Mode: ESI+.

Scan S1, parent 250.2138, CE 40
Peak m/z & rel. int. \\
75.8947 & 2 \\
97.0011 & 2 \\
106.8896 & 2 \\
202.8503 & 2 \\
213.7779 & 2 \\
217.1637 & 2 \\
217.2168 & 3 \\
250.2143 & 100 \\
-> Ion formula C14H29NNaO+; adduct and structure open. This ion alone may not settle the call. Retention time: 8.7 min.

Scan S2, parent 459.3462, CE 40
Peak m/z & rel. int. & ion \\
55.0550 & 16 & C4H7+ \\
67.0549 & 21 & C5H7+ \\
69.0704 & 17 & C5H9+ \\
81.0704 & 40 & C6H9+ \\
83.0859 & 13 & C6H11+ \\
93.0701 & 25 & C7H9+ \\
95.0861 & 44 & C7H11+ \\
105.0702 & 18 & C8H9+ \\
107.0855 & 24 & C8H11+ \\
109.1013 & 22 & C8H13+ \\
119.0856 & 15 & C9H11+ \\
121.1015 & 19 & C9H13+ \\
123.1174 & 12 & C9H15+ \\
124.9377 & 23 &  \\
131.0856 & 14 & C10H11+ \\
133.1011 & 22 & C10H13+ \\
135.1167 & 21 & C10H15+ \\
145.1015 & 20 & C11H13+ \\
147.1167 & 19 & C11H15+ \\
157.1012 & 13 & C12H13+ \\
159.1174 & 11 & C12H15+ \\
175.1126 & 18 & C12H15O+ \\
269.1900 & 13 & C19H25O+ \\
287.2006 & 19 & C19H27O2+ \\
300.9520 & 14 &  \\
339.2805 & 11 &  \\
399.2895 & 43 & C26H39O3+ loss of C3H8O \\
459.3516 & 100 & C29H47O4+ (precursor) \\
-> C29H47O4+; most likely C29H46O4 as [M+H]+. No structure assigned. Likely class: Steroids and steroid derivatives. Retention time: 8.7 min.

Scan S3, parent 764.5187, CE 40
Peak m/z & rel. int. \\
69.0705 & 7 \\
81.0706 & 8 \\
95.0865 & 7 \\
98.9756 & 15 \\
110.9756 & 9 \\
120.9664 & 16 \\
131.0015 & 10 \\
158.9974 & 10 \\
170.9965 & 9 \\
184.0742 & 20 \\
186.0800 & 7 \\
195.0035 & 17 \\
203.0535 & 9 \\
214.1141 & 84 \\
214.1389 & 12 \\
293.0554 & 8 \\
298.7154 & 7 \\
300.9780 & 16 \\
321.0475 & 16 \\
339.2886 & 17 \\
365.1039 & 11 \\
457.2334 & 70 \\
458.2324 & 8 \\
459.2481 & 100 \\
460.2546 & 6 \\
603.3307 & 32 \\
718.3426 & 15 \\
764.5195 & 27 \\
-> Low-mass fragments fit 81.0706 C6H9+, 69.0705 C5H9+. The spectrum may be mixed. Retention time: 8.7 min.

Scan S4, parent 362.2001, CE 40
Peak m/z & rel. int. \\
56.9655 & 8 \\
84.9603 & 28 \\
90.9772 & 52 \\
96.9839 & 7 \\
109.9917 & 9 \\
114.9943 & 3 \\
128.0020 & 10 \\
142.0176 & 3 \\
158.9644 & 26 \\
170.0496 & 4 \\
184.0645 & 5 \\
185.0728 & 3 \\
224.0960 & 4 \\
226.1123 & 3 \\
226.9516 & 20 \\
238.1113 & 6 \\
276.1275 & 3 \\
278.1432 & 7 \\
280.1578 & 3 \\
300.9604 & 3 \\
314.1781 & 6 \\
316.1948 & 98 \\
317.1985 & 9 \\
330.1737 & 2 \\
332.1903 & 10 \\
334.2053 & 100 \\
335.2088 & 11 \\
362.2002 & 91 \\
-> Reads as calcium adduct ion (CaC16H35N2O2Cl+). Retention time: 8.8 min.

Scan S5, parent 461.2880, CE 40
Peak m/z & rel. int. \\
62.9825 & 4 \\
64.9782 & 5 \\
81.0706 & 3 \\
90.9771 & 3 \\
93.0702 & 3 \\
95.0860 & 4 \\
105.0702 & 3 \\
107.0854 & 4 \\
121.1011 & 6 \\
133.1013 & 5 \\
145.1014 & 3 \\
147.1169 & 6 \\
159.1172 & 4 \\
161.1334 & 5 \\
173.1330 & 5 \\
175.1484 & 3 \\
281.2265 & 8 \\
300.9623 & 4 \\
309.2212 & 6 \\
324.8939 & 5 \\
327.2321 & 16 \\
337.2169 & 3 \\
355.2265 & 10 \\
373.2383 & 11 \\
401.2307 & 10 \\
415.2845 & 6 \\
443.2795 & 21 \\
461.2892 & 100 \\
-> Precursor loses H2O to 443.2795, CH2O2 to 415.2845, C6H12O6 to 281.2265. Low-mass fragments fit 173.1330 C13H17+, 161.1334 C12H17+, 159.1172 C12H15+, 147.1169 C11H15+, 145.1014 C11H13+, 133.1013 C10H13+, 121.1011 C9H13+, 107.0854 C8H11+, 105.0702 C8H9+, 95.0860 C7H11+, 93.0702 C7H9+, 81.0706 C6H9+. Retention time: 8.8 min.

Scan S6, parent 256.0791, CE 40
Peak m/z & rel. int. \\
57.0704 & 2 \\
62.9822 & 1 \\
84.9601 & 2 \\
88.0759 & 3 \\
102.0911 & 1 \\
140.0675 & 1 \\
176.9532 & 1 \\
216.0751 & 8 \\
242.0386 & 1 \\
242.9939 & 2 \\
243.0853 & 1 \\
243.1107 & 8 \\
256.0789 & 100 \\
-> Low-mass fragments fit 88.0759 C4H10NO+, 57.0704 C4H9+. Retention time: 8.7 min.

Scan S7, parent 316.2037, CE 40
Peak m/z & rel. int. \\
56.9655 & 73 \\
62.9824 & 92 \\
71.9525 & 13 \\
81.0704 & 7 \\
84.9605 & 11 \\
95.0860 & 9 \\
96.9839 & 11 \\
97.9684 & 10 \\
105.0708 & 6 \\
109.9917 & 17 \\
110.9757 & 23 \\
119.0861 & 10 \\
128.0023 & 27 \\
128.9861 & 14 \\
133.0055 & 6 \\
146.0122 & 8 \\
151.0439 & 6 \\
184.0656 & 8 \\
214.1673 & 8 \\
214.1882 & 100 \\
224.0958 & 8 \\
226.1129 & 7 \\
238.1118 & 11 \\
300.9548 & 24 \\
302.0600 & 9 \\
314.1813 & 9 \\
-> Low-mass fragments fit 119.0861 C9H11+, 95.0860 C7H11+, 81.0704 C6H9+. Retention time: 8.8 min.

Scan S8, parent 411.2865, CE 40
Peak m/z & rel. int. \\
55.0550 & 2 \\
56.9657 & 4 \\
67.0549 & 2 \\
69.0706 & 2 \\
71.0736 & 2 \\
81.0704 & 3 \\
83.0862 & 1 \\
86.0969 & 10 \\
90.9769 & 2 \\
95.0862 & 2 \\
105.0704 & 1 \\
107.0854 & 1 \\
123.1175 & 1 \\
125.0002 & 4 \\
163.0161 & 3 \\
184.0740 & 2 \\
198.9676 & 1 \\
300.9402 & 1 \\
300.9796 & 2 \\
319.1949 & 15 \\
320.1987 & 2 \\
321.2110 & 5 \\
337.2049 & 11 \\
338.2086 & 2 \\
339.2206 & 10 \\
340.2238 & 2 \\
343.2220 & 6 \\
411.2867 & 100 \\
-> Low-mass fragments fit 123.1175 C9H15+, 107.0854 C8H11+, 105.0704 C8H9+, 95.0862 C7H11+, 86.0969 C5H12N+, 83.0862 C6H11+, 81.0704 C6H9+, 69.0706 C5H9+, 67.0549 C5H7+, 55.0550 C4H7+. Retention time: 8.7 min.

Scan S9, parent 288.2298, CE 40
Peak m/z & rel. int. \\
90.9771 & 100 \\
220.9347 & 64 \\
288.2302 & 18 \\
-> Ion formula C17H31NNaO+; adduct and structure open. This ion alone may not settle the call. Some main peaks are unassigned, so the spectrum may be mixed. The spectrum may be mixed. Retention time: 8.8 min.

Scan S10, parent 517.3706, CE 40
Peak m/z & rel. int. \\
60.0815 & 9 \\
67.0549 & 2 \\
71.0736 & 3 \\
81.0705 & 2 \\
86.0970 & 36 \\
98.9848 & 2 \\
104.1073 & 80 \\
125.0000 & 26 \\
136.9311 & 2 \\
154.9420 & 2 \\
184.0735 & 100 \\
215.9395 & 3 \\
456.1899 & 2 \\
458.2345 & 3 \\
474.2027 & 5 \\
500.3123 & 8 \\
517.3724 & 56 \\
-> Low-mass fragments fit 104.1073 C5H14NO+, 86.0970 C5H12N+, 60.0815 C3H10N+. Commonly read as 104.1073 (choline), though other structures fit. Retention time: 8.7 min.

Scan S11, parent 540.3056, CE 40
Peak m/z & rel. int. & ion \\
60.0815 & 3 &  \\
67.0549 & 4 &  \\
71.0737 & 2 &  \\
81.0704 & 3 &  \\
86.0970 & 17 & C5H12N+ \\
93.0705 & 3 &  \\
95.0858 & 3 &  \\
104.1073 & 100 & C5H14NO+ \\
146.9817 & 16 & C2H5NaO4P+ \\
300.9757 & 2 &  \\
335.2574 & 3 &  \\
481.2324 & 48 & C23H39NaO7P+ loss of C3H9N \\
482.2353 & 2 &  \\
-> C26H48NNaO7P+; most likely C26H48NO7P as [M+Na]+. No structure assigned. Likely class: Glycerophospholipids. Retention time: 8.8 min.

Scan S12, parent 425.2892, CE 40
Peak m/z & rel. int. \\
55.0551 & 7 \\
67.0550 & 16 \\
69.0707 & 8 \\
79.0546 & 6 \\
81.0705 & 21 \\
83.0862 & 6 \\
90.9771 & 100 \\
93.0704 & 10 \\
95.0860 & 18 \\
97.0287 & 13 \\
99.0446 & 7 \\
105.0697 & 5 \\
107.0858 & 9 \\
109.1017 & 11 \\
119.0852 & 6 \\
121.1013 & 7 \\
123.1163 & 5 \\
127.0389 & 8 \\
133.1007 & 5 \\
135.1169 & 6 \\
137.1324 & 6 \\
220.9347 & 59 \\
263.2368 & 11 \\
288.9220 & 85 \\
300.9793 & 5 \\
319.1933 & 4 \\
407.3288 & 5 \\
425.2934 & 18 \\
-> Best ion formula, uncertain: C24H41O6+. This spectrum alone may not be enough to confirm it. Some main peaks are unassigned, so the spectrum may be mixed. The spectrum may be mixed. Retention time: 8.8 min.

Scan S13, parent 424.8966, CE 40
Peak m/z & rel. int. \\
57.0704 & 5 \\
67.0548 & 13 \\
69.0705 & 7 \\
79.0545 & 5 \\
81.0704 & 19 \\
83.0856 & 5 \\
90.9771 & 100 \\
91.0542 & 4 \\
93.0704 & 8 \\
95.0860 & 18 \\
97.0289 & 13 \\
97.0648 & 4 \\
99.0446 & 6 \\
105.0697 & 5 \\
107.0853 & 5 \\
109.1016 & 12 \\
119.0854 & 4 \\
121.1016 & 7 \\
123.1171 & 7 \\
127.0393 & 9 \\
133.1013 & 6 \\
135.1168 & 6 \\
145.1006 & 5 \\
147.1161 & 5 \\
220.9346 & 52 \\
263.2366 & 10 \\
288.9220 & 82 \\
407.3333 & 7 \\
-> Low-mass fragments fit 135.1168 C10H15+, 133.1013 C10H13+, 127.0393 C6H7O3+, 123.1171 C9H15+, 121.1016 C9H13+, 109.1016 C8H13+, 107.0853 C8H11+, 105.0697 C8H9+, 99.0446 C5H7O2+, 97.0289 C5H5O2+, 95.0860 C7H11+, 93.0704 C7H9+, 81.0704 C6H9+, 79.0545 C6H7+, 69.0705 C5H9+, 67.0548 C5H7+. The spectrum may be mixed. Retention time: 8.8 min.

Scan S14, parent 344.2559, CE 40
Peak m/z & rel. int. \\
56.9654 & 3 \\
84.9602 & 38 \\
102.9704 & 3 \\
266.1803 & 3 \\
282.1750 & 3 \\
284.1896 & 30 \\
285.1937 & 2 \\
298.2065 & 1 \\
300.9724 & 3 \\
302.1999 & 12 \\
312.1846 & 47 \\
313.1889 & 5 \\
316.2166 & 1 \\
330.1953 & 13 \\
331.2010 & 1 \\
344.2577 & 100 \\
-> Ion formula C20H35NNaO2+; adduct and structure open. This ion alone may not settle the call. Some main peaks are unassigned, so the spectrum may be mixed. Retention time: 8.8 min.

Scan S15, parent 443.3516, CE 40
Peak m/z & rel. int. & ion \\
81.0705 & 20 & C6H9+ \\
90.9772 & 15 &  \\
93.0705 & 9 & C7H9+ \\
95.0860 & 16 & C7H11+ \\
97.0652 & 20 & C6H9O+ \\
105.0701 & 8 & C8H9+ \\
107.0859 & 12 & C8H11+ \\
109.0650 & 14 & C7H9O+ \\
109.1015 & 14 & C8H13+ \\
119.0858 & 10 & C9H11+ \\
121.1012 & 14 & C9H13+ \\
133.1012 & 9 & C10H13+ \\
135.1170 & 8 & C10H15+ \\
137.1326 & 8 & C10H17+ \\
142.9386 & 81 &  \\
145.1014 & 7 & C11H13+ \\
147.1169 & 11 & C11H15+ \\
159.1167 & 9 & C12H15+ \\
173.1329 & 10 & C13H17+ \\
182.0822 & 8 &  \\
281.2271 & 9 & C21H29+ \\
309.2212 & 7 &  \\
327.2317 & 25 & C22H31O2+ \\
355.2279 & 18 &  \\
363.2483 & 12 &  \\
373.2378 & 15 &  \\
375.2511 & 22 &  \\
443.3453 & 100 &  \\
-> C29H47O3+; most likely C29H46O3 as [M+H]+. No structure assigned. The spectrum may be mixed. Retention time: 8.8 min.

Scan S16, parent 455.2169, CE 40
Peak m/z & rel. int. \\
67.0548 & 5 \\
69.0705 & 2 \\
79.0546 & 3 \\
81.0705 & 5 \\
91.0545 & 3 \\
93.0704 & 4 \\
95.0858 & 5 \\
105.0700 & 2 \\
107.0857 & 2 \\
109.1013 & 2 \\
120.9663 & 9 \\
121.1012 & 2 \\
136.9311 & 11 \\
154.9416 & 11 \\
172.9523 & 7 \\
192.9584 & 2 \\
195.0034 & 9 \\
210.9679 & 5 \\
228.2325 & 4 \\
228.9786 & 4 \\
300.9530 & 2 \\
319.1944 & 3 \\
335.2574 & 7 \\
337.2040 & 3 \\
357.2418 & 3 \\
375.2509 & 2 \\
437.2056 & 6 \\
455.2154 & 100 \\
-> Precursor loses HPO3 to 375.2509, H3PO4 to 357.2418. Low-mass fragments fit 121.1012 C9H13+, 109.1013 C8H13+, 107.0857 C8H11+, 105.0700 C8H9+, 95.0858 C7H11+, 93.0704 C7H9+, 91.0545 C7H7+, 81.0705 C6H9+, 79.0546 C6H7+, 69.0705 C5H9+, 67.0548 C5H7+. Commonly read as 91.0545 (benzyl or tropylium), though other structures fit. Retention time: 8.8 min.

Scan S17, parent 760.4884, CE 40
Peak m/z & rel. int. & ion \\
60.0816 & 3 &  \\
86.0970 & 20 & C5H12N+ \\
98.9847 & 2 &  \\
125.0000 & 16 &  \\
184.0734 & 100 &  \\
455.2163 & 3 &  \\
457.2331 & 5 & C21H39NaO7P+ \\
-> Best ion formula, uncertain: C41H72NNaO8P+. Likely class: Glycerophospholipids. This scan alone may not settle the call. The spectrum may be mixed. Retention time: 8.8 min.

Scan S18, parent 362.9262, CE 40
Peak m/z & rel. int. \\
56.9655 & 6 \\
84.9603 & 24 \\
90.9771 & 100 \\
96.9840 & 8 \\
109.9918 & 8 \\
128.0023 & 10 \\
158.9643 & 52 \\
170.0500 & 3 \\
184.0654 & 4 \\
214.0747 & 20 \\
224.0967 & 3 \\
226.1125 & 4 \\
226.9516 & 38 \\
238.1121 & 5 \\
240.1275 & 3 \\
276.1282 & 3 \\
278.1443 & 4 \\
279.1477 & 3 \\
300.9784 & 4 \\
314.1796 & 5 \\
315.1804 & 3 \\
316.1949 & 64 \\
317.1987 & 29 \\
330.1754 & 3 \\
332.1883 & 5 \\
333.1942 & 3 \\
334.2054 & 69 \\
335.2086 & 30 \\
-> Reads as inorganic or metal-containing ion. This scan alone may not settle the call. The spectrum may be mixed. Retention time: 8.8 min.

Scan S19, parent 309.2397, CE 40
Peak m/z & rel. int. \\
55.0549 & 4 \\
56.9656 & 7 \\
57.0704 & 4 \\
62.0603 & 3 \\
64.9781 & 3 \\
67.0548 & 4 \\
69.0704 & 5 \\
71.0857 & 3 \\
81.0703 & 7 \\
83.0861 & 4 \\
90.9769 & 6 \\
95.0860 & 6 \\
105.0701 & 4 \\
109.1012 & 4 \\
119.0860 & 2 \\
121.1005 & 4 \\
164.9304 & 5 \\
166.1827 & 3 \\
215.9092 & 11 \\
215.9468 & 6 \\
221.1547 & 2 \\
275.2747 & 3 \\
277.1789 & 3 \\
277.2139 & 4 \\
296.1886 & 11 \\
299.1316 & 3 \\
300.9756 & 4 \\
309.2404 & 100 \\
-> Precursor loses CH4O to 277.2139. Low-mass fragments fit 109.1012 C8H13+, 105.0701 C8H9+, 95.0860 C7H11+, 83.0861 C6H11+, 81.0703 C6H9+, 71.0857 C5H11+, 69.0704 C5H9+, 67.0548 C5H7+, 62.0603 C2H8NO+, 57.0704 C4H9+, 55.0549 C4H7+. Retention time: 8.7 min.

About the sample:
Organism: Triticum aestivum
Acquired on: Thermo Q Exactive HF-X Orbitrap
Material: grain
Strain: Zhoumai 22
Extract: 80% methanol
Method: positive polarity, C18
Sample: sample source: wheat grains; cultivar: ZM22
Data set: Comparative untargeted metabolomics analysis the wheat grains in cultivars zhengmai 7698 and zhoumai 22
